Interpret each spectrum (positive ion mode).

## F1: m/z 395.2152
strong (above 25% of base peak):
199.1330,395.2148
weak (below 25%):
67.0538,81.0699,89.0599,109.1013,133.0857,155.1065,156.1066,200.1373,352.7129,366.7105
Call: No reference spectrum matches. No confident formula. Fragments with one fitting formula: 155.1065 C9H15O2+, 109.1013 C8H13+, 89.0599 C4H9O2+, 81.0699 C6H9+, 67.0538 C5H7+. Possible markers: 89.0599 (polyethylene glycol unit). RT = 12.0 min

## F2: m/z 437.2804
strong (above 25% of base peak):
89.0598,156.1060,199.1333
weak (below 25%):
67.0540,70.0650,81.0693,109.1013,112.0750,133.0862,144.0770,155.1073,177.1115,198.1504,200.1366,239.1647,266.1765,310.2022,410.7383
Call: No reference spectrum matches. No confident formula. Fragments with one fitting formula: 155.1073 C9H15O2+, 133.0862 C6H13O3+, 109.1013 C8H13+, 89.0598 C4H9O2+, 81.0693 C6H9+, 67.0540 C5H7+. Possible markers: 89.0598 (polyethylene glycol unit). RT = 12.1 min

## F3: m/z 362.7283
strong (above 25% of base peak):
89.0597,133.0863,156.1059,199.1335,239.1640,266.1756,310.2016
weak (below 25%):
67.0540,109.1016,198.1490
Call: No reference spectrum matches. No confident formula. Fragments with one fitting formula: 133.0863 C6H13O3+, 109.1016 C8H13+, 89.0597 C4H9O2+, 67.0540 C5H7+. Possible markers: 133.0863 (polyethylene glycol unit), 89.0597 (polyethylene glycol unit). RT = 11.8 min

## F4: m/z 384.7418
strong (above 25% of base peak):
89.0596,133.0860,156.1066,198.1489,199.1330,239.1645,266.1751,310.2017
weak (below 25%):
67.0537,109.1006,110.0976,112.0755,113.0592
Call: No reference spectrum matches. No confident formula. Fragments with one fitting formula: 133.0860 C6H13O3+, 112.0755 C6H10NO+, 109.1006 C8H13+, 89.0596 C4H9O2+, 67.0537 C5H7+. Possible markers: 133.0860 (polyethylene glycol unit), 89.0596 (polyethylene glycol unit). RT = 11.9 min

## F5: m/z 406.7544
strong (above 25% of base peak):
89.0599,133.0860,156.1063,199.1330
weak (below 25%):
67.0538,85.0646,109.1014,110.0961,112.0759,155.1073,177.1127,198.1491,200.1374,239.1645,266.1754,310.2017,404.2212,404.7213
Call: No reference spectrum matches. No confident formula. Fragments with one fitting formula: 155.1073 C9H15O2+, 133.0860 C6H13O3+, 112.0759 C6H10NO+, 110.0961 C7H12N+, 109.1014 C8H13+, 89.0599 C4H9O2+, 85.0646 C5H9O+, 67.0538 C5H7+. Possible markers: 133.0860 (polyethylene glycol unit), 89.0599 (polyethylene glycol unit). RT = 12.0 min

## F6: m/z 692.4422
strong (above 25% of base peak):
199.1331 [C11H19O3+]
weak (below 25%):
67.0543 [C5H7+],89.0600 [C4H9O2+],109.1015 [C8H13+],133.0855 [C6H13O3+],177.1125,200.1365,221.1381,243.1588 [C13H23O4+],331.2122
Call: Ion C31H66NO15+, likely [M+NH4]+ of C31H62O15; structure open. Confidence 0.77. RT = 11.8 min.
Ranked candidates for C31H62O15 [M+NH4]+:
- O=C(CCCCCCCC(O)O)OCCOCCOCCOCCOCCOCCOCCOCCOCCOCCOCCO (in silico) (10%)
- O=C(CCCCCCC(O)CO)OCCOCCOCCOCCOCCOCCOCCOCCOCCOCCOCCO (in silico) (4%)
- something else (86%)

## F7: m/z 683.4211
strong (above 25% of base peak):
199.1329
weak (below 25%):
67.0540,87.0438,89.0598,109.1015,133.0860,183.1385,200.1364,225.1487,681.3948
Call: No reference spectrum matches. No confident formula. Fragments with one fitting formula: 109.1015 C8H13+, 67.0540 C5H7+. RT = 11.9 min

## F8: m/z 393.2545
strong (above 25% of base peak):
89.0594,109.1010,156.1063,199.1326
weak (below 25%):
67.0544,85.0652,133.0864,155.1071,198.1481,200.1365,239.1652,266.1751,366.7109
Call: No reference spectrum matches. No confident formula. Fragments with one fitting formula: 155.1071 C9H15O2+, 133.0864 C6H13O3+, 109.1010 C8H13+, 89.0594 C4H9O2+, 85.0652 C5H9O+, 67.0544 C5H7+. Possible markers: 133.0864 (polyethylene glycol unit), 89.0594 (polyethylene glycol unit). RT = 11.9 min

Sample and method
Organisms in the study include: Alphaproteobacteria, Gammaproteobacteria, Epsilonproteobacteria, Rubrobacteridae
MS platform: maXis
Study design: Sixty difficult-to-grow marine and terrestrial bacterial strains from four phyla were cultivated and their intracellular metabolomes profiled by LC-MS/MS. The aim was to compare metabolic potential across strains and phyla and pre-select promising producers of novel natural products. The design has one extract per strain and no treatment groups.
Method: C18 reversed phase, positive ESI, maXis QToF
Material: bacterial cells
Extract: acetone extract of biomass
Project: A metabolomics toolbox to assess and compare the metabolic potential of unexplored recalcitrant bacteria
Tags: recalcitrant bacteria, marine bacteria, soil bacteria, novel bacteria species
